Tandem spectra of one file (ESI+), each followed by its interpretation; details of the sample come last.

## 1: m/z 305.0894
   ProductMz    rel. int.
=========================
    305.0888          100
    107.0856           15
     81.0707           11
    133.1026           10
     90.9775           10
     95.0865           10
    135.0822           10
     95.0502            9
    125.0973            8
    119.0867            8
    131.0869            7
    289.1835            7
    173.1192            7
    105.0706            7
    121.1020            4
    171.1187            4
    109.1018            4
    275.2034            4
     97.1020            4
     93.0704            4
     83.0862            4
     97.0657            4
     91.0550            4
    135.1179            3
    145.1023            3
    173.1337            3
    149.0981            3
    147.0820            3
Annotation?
Tentative composition C16H14N2NaO3+. A better scan would help confirm this. Eluted at 3.6 min.

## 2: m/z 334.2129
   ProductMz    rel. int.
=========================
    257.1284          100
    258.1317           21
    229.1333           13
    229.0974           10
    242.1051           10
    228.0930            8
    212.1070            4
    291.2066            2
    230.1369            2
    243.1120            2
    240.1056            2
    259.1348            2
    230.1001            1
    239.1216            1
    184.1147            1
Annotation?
Tentative composition C18H28N3O3+. Confidence 0.80. Eluted at 3.6 min.
Assigned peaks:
  257.1284 C15H17N2O2+ (loss of C3H11NO)
  229.1333 C14H17N2O+

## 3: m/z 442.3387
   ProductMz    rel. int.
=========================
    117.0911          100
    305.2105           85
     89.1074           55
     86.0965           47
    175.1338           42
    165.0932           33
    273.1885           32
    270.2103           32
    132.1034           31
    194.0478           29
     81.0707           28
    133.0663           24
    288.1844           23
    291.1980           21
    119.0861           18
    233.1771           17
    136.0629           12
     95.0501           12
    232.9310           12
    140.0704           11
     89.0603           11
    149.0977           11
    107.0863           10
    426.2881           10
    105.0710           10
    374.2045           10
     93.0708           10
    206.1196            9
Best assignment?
Tentative composition C21H48NO8+. Another ion of the same compound would help confirm this. Eluted at 3.5 min.

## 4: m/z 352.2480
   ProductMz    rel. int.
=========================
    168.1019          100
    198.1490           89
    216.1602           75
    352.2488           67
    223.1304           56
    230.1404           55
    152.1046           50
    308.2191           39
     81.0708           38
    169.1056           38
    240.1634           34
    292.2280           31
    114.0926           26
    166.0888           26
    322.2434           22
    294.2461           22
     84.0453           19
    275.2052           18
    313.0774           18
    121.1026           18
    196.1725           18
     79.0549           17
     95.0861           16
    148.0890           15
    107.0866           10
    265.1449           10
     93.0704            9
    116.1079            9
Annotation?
The ion is C20H34NO4+. A better scan would help confirm this. Eluted at 3.5 min.

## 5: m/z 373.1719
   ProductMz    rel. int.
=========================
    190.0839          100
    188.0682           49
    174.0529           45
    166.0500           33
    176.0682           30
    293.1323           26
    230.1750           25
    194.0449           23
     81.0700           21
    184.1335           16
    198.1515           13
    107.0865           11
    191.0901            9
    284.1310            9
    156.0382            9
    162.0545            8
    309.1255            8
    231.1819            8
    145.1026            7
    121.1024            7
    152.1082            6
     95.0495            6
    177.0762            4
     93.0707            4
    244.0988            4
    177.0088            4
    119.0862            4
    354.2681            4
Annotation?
Fragments with one fitting formula: 95.0495 C6H7O+, 81.0700 C6H9+. Eluted at 3.5 min.

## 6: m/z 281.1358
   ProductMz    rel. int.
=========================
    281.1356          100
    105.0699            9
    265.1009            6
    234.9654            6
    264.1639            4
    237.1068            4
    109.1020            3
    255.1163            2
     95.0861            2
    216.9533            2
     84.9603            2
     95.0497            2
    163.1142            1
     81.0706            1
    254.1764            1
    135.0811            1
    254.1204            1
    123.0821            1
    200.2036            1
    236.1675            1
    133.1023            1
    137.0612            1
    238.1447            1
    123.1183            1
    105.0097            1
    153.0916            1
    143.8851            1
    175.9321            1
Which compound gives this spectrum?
The ion is C13H22NaO5+. A better scan would help confirm this. Eluted at 3.6 min.

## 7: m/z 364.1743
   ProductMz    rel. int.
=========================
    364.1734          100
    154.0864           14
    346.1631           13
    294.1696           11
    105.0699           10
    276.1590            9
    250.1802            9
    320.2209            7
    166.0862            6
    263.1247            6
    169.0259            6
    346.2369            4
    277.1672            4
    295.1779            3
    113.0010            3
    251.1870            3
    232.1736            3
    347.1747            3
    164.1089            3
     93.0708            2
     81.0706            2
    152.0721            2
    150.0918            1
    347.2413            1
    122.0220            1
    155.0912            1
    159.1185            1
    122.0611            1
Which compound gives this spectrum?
Tentative formulas, best first: C17H27NNaO6+ 0.16. Neutral losses: H2O to 346.1631. Fragments with one fitting formula: 154.0864 C8H12NO2+, 150.0918 C9H12NO+, 105.0699 C8H9+. Eluted at 3.5 min.

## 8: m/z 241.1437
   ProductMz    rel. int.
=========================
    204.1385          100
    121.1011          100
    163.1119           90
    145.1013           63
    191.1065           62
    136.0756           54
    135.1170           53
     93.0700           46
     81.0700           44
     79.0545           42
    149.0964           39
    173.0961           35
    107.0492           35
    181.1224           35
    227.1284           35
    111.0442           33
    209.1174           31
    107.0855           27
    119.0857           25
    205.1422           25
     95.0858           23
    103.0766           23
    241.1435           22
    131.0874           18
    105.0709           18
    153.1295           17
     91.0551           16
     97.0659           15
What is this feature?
Ion C13H21O4+, likely [M+H]+ of C13H20O4; structure open. Confidence 0.91. Eluted at 3.5 min.
Assigned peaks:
  241.1435 precursor
  227.1284 C12H19O4+ (loss of CH2)
  209.1174 C12H17O3+ (loss of CH4O)
  191.1065 C12H15O2+ (loss of CH6O2)
  181.1224 C11H17O2+ (loss of C2H4O2)
  173.0961 C12H13O+ (loss of CH8O3)
  163.1119 C11H15O+ (loss of C2H6O3)
  149.0964 C10H13O+ (loss of C3H8O3)
  145.1013 C11H13+ (loss of C2H8O4)
  135.1170 C10H15+
  119.0857 C9H11+
  111.0442 C6H7O2+
  107.0855 C8H11+
  107.0492 C7H7O+
  105.0709 C8H9+
  95.0858 C7H11+
  93.0700 C7H9+
  91.0551 C7H7+
  81.0700 C6H9+
  79.0545 C6H7+

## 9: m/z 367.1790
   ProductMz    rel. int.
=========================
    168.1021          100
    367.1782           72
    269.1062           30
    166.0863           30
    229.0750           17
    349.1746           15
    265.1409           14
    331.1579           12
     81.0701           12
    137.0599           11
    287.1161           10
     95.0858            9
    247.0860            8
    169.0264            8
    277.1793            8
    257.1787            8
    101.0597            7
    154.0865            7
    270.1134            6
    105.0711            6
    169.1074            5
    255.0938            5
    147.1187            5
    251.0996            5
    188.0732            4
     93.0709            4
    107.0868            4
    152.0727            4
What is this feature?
Neutral losses: 2 H2O to 331.1579. Fragments with one fitting formula: 154.0865 C8H12NO2+, 101.0597 C5H9O2+, 95.0858 C7H11+, 81.0701 C6H9+. Eluted at 3.6 min.

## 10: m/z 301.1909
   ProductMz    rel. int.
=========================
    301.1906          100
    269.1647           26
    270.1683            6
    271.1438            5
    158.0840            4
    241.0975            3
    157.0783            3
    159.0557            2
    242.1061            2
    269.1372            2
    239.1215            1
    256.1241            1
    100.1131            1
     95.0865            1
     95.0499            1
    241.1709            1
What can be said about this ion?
Tentative composition C18H25N2O2+. Confidence 0.57. Eluted at 3.5 min.
Assigned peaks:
  301.1906 precursor
  271.1438 C16H19N2O2+ (loss of C2H6)
  269.1647 C17H21N2O+ (loss of CH4O)
  159.0557 C9H7N2O+
  158.0840 C10H10N2+•

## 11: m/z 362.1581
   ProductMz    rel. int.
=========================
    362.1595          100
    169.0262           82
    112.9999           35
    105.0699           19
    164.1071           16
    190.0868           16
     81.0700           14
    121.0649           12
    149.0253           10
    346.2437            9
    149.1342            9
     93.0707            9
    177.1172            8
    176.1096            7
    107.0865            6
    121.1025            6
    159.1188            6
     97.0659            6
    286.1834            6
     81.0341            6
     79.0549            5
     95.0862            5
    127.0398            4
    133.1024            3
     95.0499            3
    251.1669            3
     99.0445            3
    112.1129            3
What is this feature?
Fragments with one fitting formula: 164.1071 C10H14NO+, 121.0649 C8H9O+, 105.0699 C8H9+, 95.0862 C7H11+, 81.0700 C6H9+, 81.0341 C5H5O+, 79.0549 C6H7+. Eluted at 3.6 min.

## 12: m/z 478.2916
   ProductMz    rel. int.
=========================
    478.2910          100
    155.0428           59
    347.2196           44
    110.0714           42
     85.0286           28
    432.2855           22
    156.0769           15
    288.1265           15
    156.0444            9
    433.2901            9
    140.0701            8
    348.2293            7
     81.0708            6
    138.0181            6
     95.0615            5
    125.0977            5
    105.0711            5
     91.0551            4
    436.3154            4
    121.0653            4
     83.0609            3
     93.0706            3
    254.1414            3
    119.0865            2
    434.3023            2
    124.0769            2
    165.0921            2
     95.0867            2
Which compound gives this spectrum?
Neutral losses: CH2O2 to 432.2855. Fragments with one fitting formula: 156.0769 C6H10N3O2+, 121.0653 C8H9O+, 110.0714 C5H8N3+, 85.0286 C4H5O2+, 83.0609 C4H7N2+. Eluted at 3.6 min.

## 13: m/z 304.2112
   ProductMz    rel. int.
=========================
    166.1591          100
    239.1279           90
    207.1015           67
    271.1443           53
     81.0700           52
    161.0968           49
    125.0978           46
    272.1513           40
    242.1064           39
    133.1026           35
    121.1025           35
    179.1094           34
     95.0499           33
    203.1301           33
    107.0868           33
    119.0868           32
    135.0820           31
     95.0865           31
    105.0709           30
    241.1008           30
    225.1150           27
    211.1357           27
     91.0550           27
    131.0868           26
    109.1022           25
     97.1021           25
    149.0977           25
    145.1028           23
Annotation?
Tentative composition C15H30NO5+. Another ion of the same compound would help confirm this. Eluted at 3.5 min.

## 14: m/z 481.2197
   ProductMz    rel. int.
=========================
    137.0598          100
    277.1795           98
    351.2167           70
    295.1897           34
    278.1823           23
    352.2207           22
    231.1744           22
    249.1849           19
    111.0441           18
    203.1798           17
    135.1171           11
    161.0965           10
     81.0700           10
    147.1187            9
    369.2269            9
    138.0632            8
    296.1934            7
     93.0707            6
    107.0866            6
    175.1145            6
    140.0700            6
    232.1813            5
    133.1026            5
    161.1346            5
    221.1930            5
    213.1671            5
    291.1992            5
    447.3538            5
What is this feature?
Fragments with one fitting formula: 135.1171 C10H15+, 111.0441 C6H7O2+, 81.0700 C6H9+. Eluted at 3.6 min.

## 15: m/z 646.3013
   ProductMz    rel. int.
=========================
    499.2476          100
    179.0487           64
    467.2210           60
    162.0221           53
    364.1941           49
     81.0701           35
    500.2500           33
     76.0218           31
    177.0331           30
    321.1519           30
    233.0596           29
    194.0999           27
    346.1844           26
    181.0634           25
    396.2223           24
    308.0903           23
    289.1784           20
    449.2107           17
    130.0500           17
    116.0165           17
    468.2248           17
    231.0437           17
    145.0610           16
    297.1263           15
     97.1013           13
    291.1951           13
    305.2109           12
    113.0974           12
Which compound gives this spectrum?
Fragments with one fitting formula: 145.0610 C5H9N2O3+, 130.0500 C5H8NO3+, 97.1013 C7H13+, 81.0701 C6H9+. Eluted at 3.6 min.

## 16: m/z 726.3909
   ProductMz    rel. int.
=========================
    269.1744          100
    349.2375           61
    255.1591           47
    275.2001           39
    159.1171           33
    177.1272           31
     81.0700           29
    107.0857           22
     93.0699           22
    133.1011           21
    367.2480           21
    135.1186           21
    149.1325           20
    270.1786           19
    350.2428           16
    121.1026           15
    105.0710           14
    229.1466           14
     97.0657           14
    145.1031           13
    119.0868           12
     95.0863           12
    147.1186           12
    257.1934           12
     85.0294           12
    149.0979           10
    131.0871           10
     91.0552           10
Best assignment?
Tentative composition C33H60NO16+. Confidence 0.59. Eluted at 3.6 min.
Assigned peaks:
  367.2480 C21H35O5+
  349.2375 C21H33O4+
  275.2001 C18H27O2+
  269.1744 C15H25O4+
  255.1591 C14H23O4+
  229.1466 C15H19NO+•
  177.1272 C12H17O+
  159.1171 C12H15+
  149.1325 C11H17+
  107.0857 C8H11+
  97.0657 C6H9O+
  95.0863 C7H11+
  93.0699 C7H9+
  91.0552 C7H7+
  81.0700 C6H9+

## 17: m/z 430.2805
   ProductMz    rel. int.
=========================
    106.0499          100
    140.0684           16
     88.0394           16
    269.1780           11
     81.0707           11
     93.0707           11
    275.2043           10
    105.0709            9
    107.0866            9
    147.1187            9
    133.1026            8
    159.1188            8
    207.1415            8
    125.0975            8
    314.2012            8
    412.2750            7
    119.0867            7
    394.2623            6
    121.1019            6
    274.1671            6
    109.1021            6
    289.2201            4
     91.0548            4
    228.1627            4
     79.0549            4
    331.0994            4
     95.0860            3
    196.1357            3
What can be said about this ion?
Fragments with one fitting formula: 106.0499 C3H8NO3+, 88.0394 C3H6NO2+. Eluted at 3.6 min.

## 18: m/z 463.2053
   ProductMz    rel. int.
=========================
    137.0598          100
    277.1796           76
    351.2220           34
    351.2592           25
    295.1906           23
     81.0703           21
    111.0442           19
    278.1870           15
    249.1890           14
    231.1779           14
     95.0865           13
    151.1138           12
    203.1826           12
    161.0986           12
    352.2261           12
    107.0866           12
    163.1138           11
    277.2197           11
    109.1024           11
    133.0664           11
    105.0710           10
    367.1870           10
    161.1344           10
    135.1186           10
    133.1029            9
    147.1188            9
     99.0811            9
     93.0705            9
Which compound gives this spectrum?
Fragments with one fitting formula: 111.0442 C6H7O2+, 99.0811 C6H11O+, 93.0705 C7H9+, 81.0703 C6H9+. Eluted at 3.6 min.

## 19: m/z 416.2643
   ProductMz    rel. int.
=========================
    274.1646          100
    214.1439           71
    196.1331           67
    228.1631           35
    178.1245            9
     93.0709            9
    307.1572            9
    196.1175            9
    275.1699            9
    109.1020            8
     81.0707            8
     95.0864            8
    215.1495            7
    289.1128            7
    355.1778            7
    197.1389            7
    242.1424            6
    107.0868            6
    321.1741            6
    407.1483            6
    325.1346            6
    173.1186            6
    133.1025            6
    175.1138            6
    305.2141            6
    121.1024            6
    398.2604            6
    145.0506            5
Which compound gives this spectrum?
Tentative composition C21H38NO7+. Confidence 0.89. Eluted at 3.5 min.
Assigned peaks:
  274.1646 C13H24NO5+
  214.1439 C11H20NO3+
  196.1331 C11H18NO2+
  196.1175 C7H18NO5+
  109.1020 C8H13+
  95.0864 C7H11+
  81.0707 C6H9+

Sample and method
Sample origin: Zea mays
Instrument: Q-Exactive
Preparation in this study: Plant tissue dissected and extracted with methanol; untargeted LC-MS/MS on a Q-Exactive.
Treatment: untreated control
Material: corn plant tissue
Extract: methanol
Project: Corn-Bacillus Interaction V
Keywords: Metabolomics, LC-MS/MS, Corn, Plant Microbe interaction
